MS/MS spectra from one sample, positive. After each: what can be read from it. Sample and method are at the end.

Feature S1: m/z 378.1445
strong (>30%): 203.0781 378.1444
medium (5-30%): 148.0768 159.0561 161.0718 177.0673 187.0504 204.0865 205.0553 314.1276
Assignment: Mass differences fit CH2O2 + H2O to 314.1276. Retention time: 232 s.

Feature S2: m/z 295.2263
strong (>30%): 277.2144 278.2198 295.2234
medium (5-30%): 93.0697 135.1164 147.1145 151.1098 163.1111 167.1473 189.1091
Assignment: Mass differences fit H2O to 277.2144. Small ions: 163.1111 C11H15O+, 135.1164 C10H15+, 93.0697 C7H9+. Retention time: 249 s.

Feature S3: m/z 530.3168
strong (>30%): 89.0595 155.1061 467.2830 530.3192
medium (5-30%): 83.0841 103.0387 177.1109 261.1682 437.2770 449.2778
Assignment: Small ions: 155.1061 C9H15O2+, 103.0387 C4H7O3+, 89.0595 C4H9O2+. Retention time: 209 s.

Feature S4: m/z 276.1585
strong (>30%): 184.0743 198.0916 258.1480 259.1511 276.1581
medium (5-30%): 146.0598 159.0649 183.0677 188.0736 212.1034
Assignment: Mass differences fit H2O to 258.1480. Retention time: 251 s.

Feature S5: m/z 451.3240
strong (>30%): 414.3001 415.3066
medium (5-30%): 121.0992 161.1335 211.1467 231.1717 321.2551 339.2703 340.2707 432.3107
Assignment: No confident match or formula. Retention time: 267 s.

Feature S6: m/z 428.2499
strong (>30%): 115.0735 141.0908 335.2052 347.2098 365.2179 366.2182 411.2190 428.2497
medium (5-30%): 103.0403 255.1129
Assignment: Small ions: 141.0908 C8H13O2+. Retention time: 185 s.

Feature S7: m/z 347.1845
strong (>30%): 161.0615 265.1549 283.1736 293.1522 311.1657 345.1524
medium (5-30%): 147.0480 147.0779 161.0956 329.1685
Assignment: Composition C20H27O5+; not identified further. Retention time: 178 s.

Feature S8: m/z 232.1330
strong (>30%): 232.1331 [precursor]
medium (5-30%): 159.0676 [C10H9NO+•] 162.0549 [C9H8NO2+ (C5H10 lost)] 186.0943
weak (<5%): 158.0614 160.0718 172.0752 [C11H10NO+ (C3H8O lost)] 173.0775 185.0960 [C13H13O+ (CH5NO lost)] 187.0918
Assignment: Likely formula C14H17NO2 ([M+H]+, ion C14H18NO2+). Class: Quinolines and derivatives. This scan alone may not settle the call. Estimated probability 0.93. Retention time: 233 s.
Candidates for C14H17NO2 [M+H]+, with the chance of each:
- 1-hydroxy-2-pentylquinolin-4-one, CCCCCc1cc(=O)c2ccccc2n1O, p=45%
- something else, p=55%

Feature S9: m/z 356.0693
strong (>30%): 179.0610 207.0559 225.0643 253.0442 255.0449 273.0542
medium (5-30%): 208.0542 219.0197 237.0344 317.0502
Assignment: Tentative composition C17H14N3O4S+. Retention time: 235 s.

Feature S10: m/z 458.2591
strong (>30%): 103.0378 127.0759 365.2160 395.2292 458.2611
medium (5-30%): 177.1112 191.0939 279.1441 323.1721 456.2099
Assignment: Not annotated. Retention time: 178 s.

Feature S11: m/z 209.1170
strong (>30%): 121.1008 [C9H13+ (C3H4O3 lost)] 163.1122 [C11H15O+ (CH2O2 lost)] 191.1075
medium (5-30%): 129.0669 131.0876 135.1163 [C10H15+ (C2H2O3 lost)] 147.0818 149.0955 [C10H13O+ (C2H4O2 lost)] 181.1223 [C11H17O2+ (CO lost)] 209.1210
Assignment: [M+H-H2O]+ of C12H18O4; a weak lead is 12-hydroxyjasmonic acid, O=C(O)CC1CCC(=O)C1CC=CCCO or something close to it. This scan alone may not settle the call. Estimated probability 0.60. Retention time: 156 s.
Candidates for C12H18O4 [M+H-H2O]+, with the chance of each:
- 12-hydroxyjasmonic acid, O=C(O)CC1CCC(=O)C1CC=CCCO, p=21%
- 4'-hydroxyjasmonic acid, CC(O)C=CCC1C(=O)CCC1CC(=O)O, p=5%
- something else, p=74%

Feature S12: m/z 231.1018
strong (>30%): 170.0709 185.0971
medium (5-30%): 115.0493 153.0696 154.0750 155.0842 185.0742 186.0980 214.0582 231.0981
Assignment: Tentative composition C14H15O3+. This scan alone may not settle the call. Retention time: 268 s.

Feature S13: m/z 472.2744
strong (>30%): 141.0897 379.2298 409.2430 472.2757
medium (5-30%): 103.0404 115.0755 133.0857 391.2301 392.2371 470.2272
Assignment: Tentative composition C20H42NO11+. Retention time: 190 s.

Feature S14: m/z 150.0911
strong (>30%): 107.0853 [C8H11+ (HNCO lost)] 150.0912 [precursor]
medium (5-30%): 133.0635 [C9H9O+ (NH3 lost)]
weak (<5%): 91.0543 [C7H7+ (C2H5NO lost)] 105.0709 108.0868 119.0844 135.0325
Assignment: Tentative composition C9H12NO+. Another ion of the same compound would help confirm this. Estimated probability 0.73. Retention time: 185 s.

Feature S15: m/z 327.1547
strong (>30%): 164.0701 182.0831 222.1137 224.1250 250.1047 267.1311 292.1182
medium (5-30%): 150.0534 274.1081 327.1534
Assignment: Tentative composition C15H23N2O6+. Another ion of the same compound would help confirm this. Retention time: 163 s.

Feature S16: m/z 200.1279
strong (>30%): 154.1220 [C9H16NO+ (CH2O2 lost)] 200.1269 [precursor]
medium (5-30%): 96.0797 [C6H10N+] 112.1112 [C7H14N+ (C3H4O3 lost)] 136.1103 155.1273 158.1180 [C8H16NO2+ (C2H2O lost)]
weak (<5%): 112.0751 [C6H10NO+ (C4H8O2 lost)]
Assignment: Likely formula C10H17NO3 ([M+H]+, ion C10H18NO3+). This scan alone may not settle the call. Estimated probability 0.82. Retention time: 191 s.

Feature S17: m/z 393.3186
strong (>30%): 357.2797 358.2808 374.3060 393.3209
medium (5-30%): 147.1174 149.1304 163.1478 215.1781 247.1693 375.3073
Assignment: Small ions: 163.1478 C12H19+. Retention time: 262 s.

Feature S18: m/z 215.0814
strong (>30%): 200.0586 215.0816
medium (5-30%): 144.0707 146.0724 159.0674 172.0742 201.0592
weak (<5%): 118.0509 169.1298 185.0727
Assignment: Tentative composition C12H11N2O2+. Retention time: 226 s.

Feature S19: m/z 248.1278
strong (>30%): 160.1112 [C11H14N+ (C3H4O3 lost)] 202.1212 [C13H16NO+ (CH2O2 lost)] 248.1283 [precursor]
medium (5-30%): 103.0561 143.0861 [C11H11+] 184.1104 206.1183
weak (<5%): 110.0614 131.0485 [C9H7O+] 161.1158
Assignment: Likely formula C14H17NO3 ([M+H]+, ion C14H18NO3+). This scan alone may not settle the call. Estimated probability 0.80. Retention time: 226 s.

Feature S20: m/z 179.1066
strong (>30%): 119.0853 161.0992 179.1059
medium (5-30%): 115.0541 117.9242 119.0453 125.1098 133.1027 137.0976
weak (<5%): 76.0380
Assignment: Likely formula C11H14O2 ([M+H]+, ion C11H15O2+). Retention time: 161 s.

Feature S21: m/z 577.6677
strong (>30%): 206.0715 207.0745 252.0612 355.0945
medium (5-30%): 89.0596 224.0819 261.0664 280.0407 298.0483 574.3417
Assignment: Small ions: 89.0596 C4H9O2+. Retention time: 213 s.

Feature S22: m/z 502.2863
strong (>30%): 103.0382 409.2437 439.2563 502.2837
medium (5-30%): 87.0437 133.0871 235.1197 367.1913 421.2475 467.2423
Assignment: Small ions: 103.0382 C4H7O3+, 87.0437 C4H7O2+. Retention time: 183 s.

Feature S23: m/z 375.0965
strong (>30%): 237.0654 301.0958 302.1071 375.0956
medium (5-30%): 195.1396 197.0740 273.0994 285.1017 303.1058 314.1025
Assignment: Mass differences fit C2H2O3 to 301.0958. Retention time: 219 s.

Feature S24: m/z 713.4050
strong (>30%): 339.1952 [C22H27O3+] 357.2054 [C22H29O4+] 358.2092
medium (5-30%): 121.0645 [C8H9O+] 177.1293 253.1612 265.1598 293.1875 311.2010 [C21H27O2+] 340.1966
Assignment: Tentative composition C44H57O8+. Another ion of the same compound would help confirm this. Estimated probability 0.85. Retention time: 245 s.

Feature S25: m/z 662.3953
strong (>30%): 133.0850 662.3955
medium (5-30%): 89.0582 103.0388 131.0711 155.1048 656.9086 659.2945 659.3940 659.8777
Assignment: Small ions: 103.0388 C4H7O3+. Retention time: 220 s.

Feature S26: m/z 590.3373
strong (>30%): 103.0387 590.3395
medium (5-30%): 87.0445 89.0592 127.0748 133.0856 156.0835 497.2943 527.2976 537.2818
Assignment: Small ions: 133.0856 C6H13O3+, 127.0748 C7H11O2+, 103.0387 C4H7O3+, 89.0592 C4H9O2+, 87.0445 C4H7O2+. Retention time: 192 s.

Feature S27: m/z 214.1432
strong (>30%): 168.1373 [C10H18NO+ (CH2O2 lost)] 214.1431 [precursor]
medium (5-30%): 126.1259 172.1339
weak (<5%): 86.0957 [C5H12N+] 112.0764 [C6H10NO+] 150.1292 151.1315 169.1412 195.1354
Assignment: Composition C11H20NO3+; not identified further. This scan alone may not settle the call. Estimated probability 0.93. Retention time: 222 s.

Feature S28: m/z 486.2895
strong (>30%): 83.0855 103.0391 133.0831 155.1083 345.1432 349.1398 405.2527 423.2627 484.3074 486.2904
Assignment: Small ions: 103.0391 C4H7O3+, 83.0855 C6H11+. Retention time: 206 s.

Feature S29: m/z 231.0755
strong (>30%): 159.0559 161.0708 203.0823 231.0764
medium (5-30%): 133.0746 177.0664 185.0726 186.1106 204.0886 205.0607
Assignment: Tentative composition C12H11N2O3+. This spectrum alone may not be enough to confirm it. Retention time: 189 s.

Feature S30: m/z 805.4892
strong (>30%): 385.2374 [C24H33O4+] 403.2457 [C24H35O5+]
medium (5-30%): 323.2357 [C23H31O+] 339.2316 [C23H31O2+] 355.2248 [C23H31O3+] 369.2441 386.2397 387.2475 404.2509 405.2609
Assignment: Tentative composition C48H69O10+. Another ion of the same compound would help confirm this. Estimated probability 0.65. Retention time: 237 s.

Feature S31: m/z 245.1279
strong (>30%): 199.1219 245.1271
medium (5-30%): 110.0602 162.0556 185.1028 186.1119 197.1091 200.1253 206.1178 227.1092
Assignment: Likely formula C14H16N2O2 ([M+H]+, ion C14H17N2O2+). Retention time: 226 s.

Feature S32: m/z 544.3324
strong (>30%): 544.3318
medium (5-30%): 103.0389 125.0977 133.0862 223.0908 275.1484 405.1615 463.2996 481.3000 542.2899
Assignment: Composition C24H50NO12+; not identified further. This scan alone may not settle the call. Retention time: 225 s.

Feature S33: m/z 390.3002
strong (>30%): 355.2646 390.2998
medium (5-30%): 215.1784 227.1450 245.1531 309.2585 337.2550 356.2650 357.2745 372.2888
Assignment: Composition C24H40NO3+; not identified further. This scan alone may not settle the call. Retention time: 242 s.

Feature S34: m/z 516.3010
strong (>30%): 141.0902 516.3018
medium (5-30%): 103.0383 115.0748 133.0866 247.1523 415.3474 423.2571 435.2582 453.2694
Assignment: Small ions: 115.0748 C6H11O2+, 103.0383 C4H7O3+. Retention time: 195 s.

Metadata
Species: Homo sapiens
MS platform: maXis
Study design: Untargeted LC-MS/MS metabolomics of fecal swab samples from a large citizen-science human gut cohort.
Material: feces
Extract: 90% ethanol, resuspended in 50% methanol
Project: AmericanGut3K dataset
Tags: Fecal
